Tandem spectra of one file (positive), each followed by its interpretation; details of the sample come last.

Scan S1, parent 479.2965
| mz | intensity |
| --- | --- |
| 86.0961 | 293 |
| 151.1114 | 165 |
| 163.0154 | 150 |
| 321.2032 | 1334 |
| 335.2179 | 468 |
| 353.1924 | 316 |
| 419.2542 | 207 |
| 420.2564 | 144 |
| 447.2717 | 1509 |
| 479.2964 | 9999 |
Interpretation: Losses from the precursor: CH4O to 447.2717. By mass alone: 151.1114 C10H15O+, 86.0961 C5H12N+. No formula scored well. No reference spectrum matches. Elutes at 1076 s.

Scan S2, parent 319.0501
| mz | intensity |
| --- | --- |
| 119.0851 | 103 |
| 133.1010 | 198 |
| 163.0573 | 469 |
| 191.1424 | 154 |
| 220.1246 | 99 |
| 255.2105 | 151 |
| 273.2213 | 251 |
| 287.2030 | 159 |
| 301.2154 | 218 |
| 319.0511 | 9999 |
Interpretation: No formula scored well. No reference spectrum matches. Elutes at 1079 s.

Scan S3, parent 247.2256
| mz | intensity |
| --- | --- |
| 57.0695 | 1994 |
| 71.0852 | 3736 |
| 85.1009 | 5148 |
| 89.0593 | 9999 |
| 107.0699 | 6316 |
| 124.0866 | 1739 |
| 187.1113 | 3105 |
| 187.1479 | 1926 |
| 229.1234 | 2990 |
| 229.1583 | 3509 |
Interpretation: C14H31O3+; most likely C14H30O3 as [M+H]+. No structure assigned. Elutes at 1081 s.

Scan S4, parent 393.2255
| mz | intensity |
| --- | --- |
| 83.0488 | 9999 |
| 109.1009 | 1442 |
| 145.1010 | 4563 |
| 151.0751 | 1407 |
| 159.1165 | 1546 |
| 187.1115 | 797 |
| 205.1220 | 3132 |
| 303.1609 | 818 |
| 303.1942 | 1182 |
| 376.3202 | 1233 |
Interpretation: C22H33O6+; most likely C22H32O6 as [M+H]+. No structure assigned. Confidence 0.77. Elutes at 1085 s.
Peaks:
83.0488 C5H7O+
109.1009 C8H13+
145.1010 C11H13+
151.0751 C9H11O2+
159.1165 C12H15+
187.1115 C13H15O+
205.1220 C13H17O2+ loss of C9H16O4
303.1942 C19H27O3+ loss of C3H6O3

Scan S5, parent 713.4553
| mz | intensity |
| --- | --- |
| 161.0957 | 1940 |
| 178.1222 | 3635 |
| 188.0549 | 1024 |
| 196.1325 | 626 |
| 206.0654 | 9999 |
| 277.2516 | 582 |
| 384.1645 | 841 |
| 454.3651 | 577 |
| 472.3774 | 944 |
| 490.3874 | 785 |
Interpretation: Tentative composition C37H65N2O11+. Confidence 0.79. Elutes at 1101 s.
Peaks:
161.0957 C11H13O+
178.1222 C11H16NO+
188.0549 C7H10NO5+
196.1325 C11H18NO2+
206.0654 C7H12NO6+
277.2516 C19H33O+
384.1645 C18H26NO8+
472.3774 C30H50NO3+
490.3874 C30H52NO4+

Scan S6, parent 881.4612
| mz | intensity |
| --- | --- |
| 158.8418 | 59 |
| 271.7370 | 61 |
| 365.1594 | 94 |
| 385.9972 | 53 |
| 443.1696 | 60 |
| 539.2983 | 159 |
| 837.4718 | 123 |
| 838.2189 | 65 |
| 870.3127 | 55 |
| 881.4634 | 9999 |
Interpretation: Tentative composition C47H70NaO14+. This scan alone may not settle the call. Confidence 0.71. Elutes at 1108 s.
Chance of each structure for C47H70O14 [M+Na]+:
pectenotoxin 2, CC1=CC(C)CC2(C)CCC(O2)C23CCC(C)(CC(O2)C2OC(C)(CC2=O)C(O)C2CCC4(CCCC(O4)C(C)C(=O)OC4CC(C5(O)OCCC(C)C5O)OC4C=C1)O2)O3 (0.11)
CC1=CC(C)CC2(C)CCC(O2)C23CCC(C)(CC(O2)C2OC(C)(CC2=O)C2OC4(CCCC(O4)C(C)C(=O)OC4C(C=C1)OC(C1(O)CC(C)CCO1)C4O)CCC2O)O3 (0.04)
none of these (0.85)
Peaks:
365.1594 C19H25O7+
443.1696 C24H27O8+
837.4718 C46H70NaO12+ loss of CO2
881.4634 C47H70NaO14+ precursor

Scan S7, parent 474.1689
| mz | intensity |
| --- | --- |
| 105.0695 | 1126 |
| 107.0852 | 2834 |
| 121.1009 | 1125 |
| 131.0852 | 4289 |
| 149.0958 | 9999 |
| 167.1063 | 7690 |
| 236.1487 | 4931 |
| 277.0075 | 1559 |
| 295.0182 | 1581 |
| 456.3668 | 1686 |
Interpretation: By mass alone: 167.1063 C10H15O2+, 149.0958 C10H13O+, 131.0852 C10H11+, 121.1009 C9H13+, 107.0852 C8H11+, 105.0695 C8H9+. No formula scored well. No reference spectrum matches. Elutes at 1110 s.

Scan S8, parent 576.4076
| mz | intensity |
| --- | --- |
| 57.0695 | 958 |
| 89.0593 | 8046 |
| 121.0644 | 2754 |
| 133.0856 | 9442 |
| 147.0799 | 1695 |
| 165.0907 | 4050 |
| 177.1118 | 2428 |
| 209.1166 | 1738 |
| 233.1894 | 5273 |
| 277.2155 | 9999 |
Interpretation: Tentatively Anapoe-X-114, CC(C)(C)CC(C)(C)c1ccc(OCCOCCOCCOCCOCCOCCOCCOCCO)cc1 (C30H54O9, [M+NH4]+). Confidence 0.52. Elutes at 1111 s.
Chance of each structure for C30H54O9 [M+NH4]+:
Anapoe-X-114, CC(C)(C)CC(C)(C)c1ccc(OCCOCCOCCOCCOCCOCCOCCOCCO)cc1 (0.52)
CCCCCCCCc1ccc(OCCOCCOCCOCCOCCOCCOCCOCCO)cc1 (0.11)
none of these (0.37)
Peaks:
57.0695 C4H9+
89.0593 C4H9O2+
121.0644 C8H9O+
133.0856 C6H13O3+
147.0799 C10H11O+
165.0907 C10H13O2+
177.1118 C8H17O4+
209.1166 C12H17O3+
233.1894 C16H25O+
277.2155 C18H29O2+

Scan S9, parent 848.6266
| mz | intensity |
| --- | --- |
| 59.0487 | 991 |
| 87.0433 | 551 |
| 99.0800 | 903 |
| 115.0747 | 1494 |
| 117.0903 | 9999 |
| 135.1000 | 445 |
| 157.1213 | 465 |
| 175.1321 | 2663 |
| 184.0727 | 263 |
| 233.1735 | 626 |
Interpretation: Likely CC(O)COC(C)COC(C)COC(C)COC(C)COC(C)COC(C)COC(C)COC(C)COC(C)COC(C)COC(C)COC(C)COC(C)CO (C42H86O15, [M+NH4]+). Class: Organooxygen compounds. Confidence 0.78. Elutes at 1120 s.
Chance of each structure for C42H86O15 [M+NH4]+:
CC(O)COC(C)COC(C)COC(C)COC(C)COC(C)COC(C)COC(C)COC(C)COC(C)COC(C)COC(C)COC(C)COC(C)CO (0.78)
none of these (0.22)
Peaks:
59.0487 C3H7O+
87.0433 C4H7O2+
99.0800 C6H11O+
115.0747 C6H11O2+
117.0903 C6H13O2+
157.1213 C9H17O2+
175.1321 C9H19O3+
233.1735 C12H25O4+

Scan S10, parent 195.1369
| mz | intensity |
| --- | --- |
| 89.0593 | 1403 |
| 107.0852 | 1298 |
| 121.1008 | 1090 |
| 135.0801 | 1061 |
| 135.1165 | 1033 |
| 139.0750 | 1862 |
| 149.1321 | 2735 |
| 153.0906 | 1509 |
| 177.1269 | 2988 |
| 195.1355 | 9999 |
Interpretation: Losses from the precursor: H2O to 177.1269, C3H6 to 153.0906, CH2O2 to 149.1321, C4H8 to 139.0750. By mass alone: 149.1321 C11H17+, 135.1165 C10H15+, 135.0801 C9H11O+, 121.1008 C9H13+, 107.0852 C8H11+, 89.0593 C4H9O2+. Often a marker: 89.0593 (polyethylene glycol unit); isomers are possible. No formula scored well. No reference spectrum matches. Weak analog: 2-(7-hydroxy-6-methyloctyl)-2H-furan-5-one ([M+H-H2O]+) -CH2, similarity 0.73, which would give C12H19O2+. Elutes at 1121 s.

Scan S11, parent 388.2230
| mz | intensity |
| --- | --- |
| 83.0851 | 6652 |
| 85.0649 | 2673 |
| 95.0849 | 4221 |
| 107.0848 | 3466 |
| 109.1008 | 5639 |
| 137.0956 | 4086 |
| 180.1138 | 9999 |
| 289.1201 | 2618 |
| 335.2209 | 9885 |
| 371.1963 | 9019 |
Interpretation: Losses from the precursor: NH3 to 371.1963. By mass alone: 137.0956 C9H13O+, 109.1008 C8H13+, 107.0848 C8H11+, 95.0849 C7H11+, 85.0649 C5H9O+, 83.0851 C6H11+. No formula scored well. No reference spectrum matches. Elutes at 1129 s.

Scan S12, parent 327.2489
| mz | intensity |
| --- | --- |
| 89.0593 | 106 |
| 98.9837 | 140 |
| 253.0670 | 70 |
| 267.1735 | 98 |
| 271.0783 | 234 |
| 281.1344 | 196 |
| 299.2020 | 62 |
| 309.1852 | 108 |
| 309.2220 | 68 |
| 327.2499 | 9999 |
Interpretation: By mass alone: 89.0593 C4H9O2+. Often a marker: 89.0593 (polyethylene glycol unit); isomers are possible. No formula scored well. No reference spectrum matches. Elutes at 1131 s.

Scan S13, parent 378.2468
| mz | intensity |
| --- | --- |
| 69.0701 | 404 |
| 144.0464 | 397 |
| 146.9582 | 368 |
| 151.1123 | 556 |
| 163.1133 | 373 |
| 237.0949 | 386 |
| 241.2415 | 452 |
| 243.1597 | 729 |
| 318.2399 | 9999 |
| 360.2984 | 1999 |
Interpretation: [M+NH4]+ of C18H32O7; a weak lead is Tributyl citrate, CCCCOC(=O)CC(O)(CC(=O)OCCCC)C(=O)OCCCC or something close to it. This ion alone may not settle the call. Confidence 0.53. Elutes at 1133 s.
Peaks:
69.0701 C5H9+
151.1123 C10H15O+

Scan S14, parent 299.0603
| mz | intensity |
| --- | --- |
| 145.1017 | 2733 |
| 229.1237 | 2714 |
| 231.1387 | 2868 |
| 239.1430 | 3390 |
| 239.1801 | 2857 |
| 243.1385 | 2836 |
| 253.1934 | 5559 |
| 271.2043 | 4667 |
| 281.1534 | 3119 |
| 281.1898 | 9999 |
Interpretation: No formula scored well. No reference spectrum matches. Elutes at 1139 s.

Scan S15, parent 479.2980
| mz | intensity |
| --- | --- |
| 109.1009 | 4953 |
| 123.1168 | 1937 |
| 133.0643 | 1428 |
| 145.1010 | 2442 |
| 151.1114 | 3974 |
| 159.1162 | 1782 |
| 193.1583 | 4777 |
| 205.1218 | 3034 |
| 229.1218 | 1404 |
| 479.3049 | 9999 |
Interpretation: By mass alone: 159.1162 C12H15+, 151.1114 C10H15O+, 145.1010 C11H13+, 123.1168 C9H15+, 109.1009 C8H13+. No formula scored well. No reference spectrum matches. Elutes at 1140 s.

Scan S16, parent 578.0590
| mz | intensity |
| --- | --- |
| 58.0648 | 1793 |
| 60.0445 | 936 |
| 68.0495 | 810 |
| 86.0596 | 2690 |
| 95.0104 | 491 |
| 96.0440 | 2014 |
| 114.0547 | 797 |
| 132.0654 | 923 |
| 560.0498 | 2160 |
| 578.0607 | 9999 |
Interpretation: Losses from the precursor: H2O to 560.0498. By mass alone: 132.0654 C5H10NO3+, 114.0547 C5H8NO2+, 96.0440 C5H6NO+, 86.0596 C4H8NO+, 68.0495 C4H6N+, 60.0445 C2H6NO+, 58.0648 C3H8N+. Tentative formulas, best first: C18H21NNaO19+ (74% of fragment height). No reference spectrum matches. Elutes at 1144 s.

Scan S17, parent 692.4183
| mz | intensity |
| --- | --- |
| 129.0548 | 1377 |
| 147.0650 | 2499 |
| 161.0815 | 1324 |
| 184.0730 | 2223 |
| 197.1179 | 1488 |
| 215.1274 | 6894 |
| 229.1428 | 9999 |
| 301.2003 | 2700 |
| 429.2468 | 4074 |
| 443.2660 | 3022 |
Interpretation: By mass alone: 161.0815 C8H9N4+, 147.0650 C6H11O4+, 129.0548 C6H9O3+. No formula scored well. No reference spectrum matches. Elutes at 1146 s.

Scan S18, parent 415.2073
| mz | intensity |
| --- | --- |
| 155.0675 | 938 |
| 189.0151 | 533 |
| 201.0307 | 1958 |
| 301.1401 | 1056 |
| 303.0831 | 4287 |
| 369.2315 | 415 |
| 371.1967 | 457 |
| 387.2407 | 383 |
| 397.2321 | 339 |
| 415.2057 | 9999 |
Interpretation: C22H32NaO6+; most likely C22H32O6 as [M+Na]+. No structure assigned. Confidence 0.83. Elutes at 1151 s.
Chance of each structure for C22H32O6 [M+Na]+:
CCCCCCCCOC(=O)c1ccccc1C(=O)OCCCCCC(=O)O (in silico) (0.15)
none of these (0.85)
Peaks:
155.0675 C6H12NaO3+
189.0151 C8H6NaO4+
301.1401 C16H22NaO4+ loss of C6H10O2
303.0831 C14H16NaO6+ loss of C8H16
415.2057 C22H32NaO6+ precursor

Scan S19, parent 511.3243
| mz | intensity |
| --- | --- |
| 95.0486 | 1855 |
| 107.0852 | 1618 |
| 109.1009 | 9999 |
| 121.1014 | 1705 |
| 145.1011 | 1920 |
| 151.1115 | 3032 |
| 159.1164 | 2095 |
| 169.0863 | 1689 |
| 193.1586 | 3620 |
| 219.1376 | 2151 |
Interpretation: C28H47O8+; most likely C28H46O8 as [M+H]+. No structure assigned. Confidence 0.90. Elutes at 1152 s.
Peaks:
95.0486 C6H7O+
107.0852 C8H11+
109.1009 C8H13+
121.1014 C9H13+
145.1011 C11H13+
151.1115 C10H15O+
159.1164 C12H15+
169.0863 C9H13O3+
193.1586 C13H21O+
219.1376 C14H19O2+

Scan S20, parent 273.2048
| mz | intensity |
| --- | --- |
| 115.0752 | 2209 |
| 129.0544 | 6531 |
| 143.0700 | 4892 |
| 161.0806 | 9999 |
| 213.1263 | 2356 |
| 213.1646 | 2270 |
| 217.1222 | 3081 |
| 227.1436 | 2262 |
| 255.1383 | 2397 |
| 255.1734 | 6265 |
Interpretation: C15H29O4+; most likely C15H28O4 as [M+H]+. No structure assigned. Elutes at 1157 s.

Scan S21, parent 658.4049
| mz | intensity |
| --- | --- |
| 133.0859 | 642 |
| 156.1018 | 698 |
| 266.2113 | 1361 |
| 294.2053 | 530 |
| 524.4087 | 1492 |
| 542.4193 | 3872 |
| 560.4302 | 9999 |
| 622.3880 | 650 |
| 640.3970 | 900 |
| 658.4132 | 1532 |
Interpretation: Losses from the precursor: H3PO4 to 560.4302. By mass alone: 156.1018 C8H14NO2+, 133.0859 C6H13O3+. No formula scored well. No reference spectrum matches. Elutes at 1161 s.

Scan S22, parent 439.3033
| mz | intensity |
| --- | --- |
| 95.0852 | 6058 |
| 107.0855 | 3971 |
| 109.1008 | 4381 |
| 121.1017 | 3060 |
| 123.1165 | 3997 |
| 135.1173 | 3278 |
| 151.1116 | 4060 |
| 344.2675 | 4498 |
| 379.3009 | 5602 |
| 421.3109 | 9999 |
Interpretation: Tentative composition C25H43O6+. Elutes at 1169 s.

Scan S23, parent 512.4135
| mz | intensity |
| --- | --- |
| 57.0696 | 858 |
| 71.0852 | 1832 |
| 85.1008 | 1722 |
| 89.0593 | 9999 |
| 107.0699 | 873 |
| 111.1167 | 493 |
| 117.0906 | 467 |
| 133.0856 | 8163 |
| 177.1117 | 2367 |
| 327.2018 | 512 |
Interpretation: [M+NH4]+ of C26H54O8; a weak lead is Dodecylheptaglycol, CCCCCCCCCCCCOCCOCCOCCOCCOCCOCCOCCO or something close to it. Confidence 0.69. Elutes at 1171 s.
Chance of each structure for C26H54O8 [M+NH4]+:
Dodecylheptaglycol, CCCCCCCCCCCCOCCOCCOCCOCCOCCOCCOCCO (0.69)
none of these (0.31)
Peaks:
57.0696 C4H9+
71.0852 C5H11+
85.1008 C6H13+
89.0593 C4H9O2+
107.0699 C4H11O3+
111.1167 C8H15+
117.0906 C6H13O2+
133.0856 C6H13O3+
177.1117 C8H17O4+

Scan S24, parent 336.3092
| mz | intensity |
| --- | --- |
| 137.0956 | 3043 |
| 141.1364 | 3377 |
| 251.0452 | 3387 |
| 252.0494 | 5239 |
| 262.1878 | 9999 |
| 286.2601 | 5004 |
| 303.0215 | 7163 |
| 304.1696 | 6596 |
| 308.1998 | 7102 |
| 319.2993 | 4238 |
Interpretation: Composition C18H42NO4+; not identified further. This ion alone may not settle the call. Elutes at 1174 s.

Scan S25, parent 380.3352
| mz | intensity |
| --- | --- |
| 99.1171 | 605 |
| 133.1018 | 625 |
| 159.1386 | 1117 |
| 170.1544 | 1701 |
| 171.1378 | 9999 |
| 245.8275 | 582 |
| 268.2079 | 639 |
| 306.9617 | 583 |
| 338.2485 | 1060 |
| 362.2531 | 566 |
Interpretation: Tentative composition C20H46NO5+. This ion alone may not settle the call. Confidence 0.64. Elutes at 1175 s.
Peaks:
99.1171 C7H15+
133.1018 C10H13+
159.1386 C9H19O2+
170.1544 C10H20NO+
171.1378 C10H19O2+

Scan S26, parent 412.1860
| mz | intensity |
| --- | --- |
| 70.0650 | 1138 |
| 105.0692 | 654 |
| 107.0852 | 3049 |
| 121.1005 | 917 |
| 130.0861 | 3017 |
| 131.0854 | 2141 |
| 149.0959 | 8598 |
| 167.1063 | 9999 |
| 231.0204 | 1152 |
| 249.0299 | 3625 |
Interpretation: By mass alone: 167.1063 C10H15O2+, 149.0959 C10H13O+, 131.0854 C10H11+, 130.0861 C6H12NO2+, 121.1005 C9H13+, 107.0852 C8H11+, 105.0692 C8H9+, 70.0650 C4H8N+. No formula scored well. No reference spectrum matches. Elutes at 1182 s.

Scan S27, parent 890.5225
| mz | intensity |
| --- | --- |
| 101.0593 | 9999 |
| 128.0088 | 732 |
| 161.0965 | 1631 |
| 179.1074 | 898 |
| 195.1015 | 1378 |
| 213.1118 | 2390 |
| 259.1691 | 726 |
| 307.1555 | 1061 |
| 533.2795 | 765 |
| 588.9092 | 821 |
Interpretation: Tentative composition C48H76NO14+. Confidence 0.54. Elutes at 1184 s.
Peaks:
101.0593 C5H9O2+
161.0965 C11H13O+
195.1015 C11H15O3+
213.1118 C11H17O4+
259.1691 C17H23O2+
307.1555 C20H21NO2+•
533.2795 C22H45O14+

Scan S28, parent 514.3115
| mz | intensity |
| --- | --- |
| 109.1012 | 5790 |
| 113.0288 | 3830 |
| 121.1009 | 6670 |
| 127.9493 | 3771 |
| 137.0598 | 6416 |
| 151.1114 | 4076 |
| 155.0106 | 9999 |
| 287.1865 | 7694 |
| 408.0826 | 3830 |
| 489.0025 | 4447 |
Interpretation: Tentative composition C28H45NNaO6+. Confidence 0.63. Elutes at 1191 s.
Peaks:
109.1012 C8H13+
121.1009 C9H13+
137.0598 C8H9O2+
151.1114 C10H15O+
287.1865 C18H25NO2+•

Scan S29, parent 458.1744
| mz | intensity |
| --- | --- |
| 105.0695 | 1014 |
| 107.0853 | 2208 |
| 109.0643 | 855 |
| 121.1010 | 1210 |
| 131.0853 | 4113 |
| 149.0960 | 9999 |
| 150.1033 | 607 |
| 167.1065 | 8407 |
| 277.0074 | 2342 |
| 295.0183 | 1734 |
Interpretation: By mass alone: 167.1065 C10H15O2+, 149.0960 C10H13O+, 131.0853 C10H11+, 121.1010 C9H13+, 109.0643 C7H9O+, 107.0853 C8H11+, 105.0695 C8H9+. No formula scored well. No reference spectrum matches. Elutes at 1199 s.

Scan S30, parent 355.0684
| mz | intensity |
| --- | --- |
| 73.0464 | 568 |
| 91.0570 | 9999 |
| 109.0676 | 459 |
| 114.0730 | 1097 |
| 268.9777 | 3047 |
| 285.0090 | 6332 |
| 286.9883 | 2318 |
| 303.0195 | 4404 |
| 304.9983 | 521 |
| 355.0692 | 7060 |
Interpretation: Likely siloxane background ion. This scan alone may not settle the call. Confidence 0.93. Elutes at 1204 s.

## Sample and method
Source given for the study: environmental samples
Instrument: LTQ Orbitrap Elite
Preparation in this study: 1 L bulk water filtered (0.2 um), dissolved organic matter extracted by solid phase extraction on PPL (200 mg); LTQ Orbitrap Elite LC-MS.
Extract: solid phase extraction, PPL 200 mg
Material: bulk seawater dissolved organic matter
Data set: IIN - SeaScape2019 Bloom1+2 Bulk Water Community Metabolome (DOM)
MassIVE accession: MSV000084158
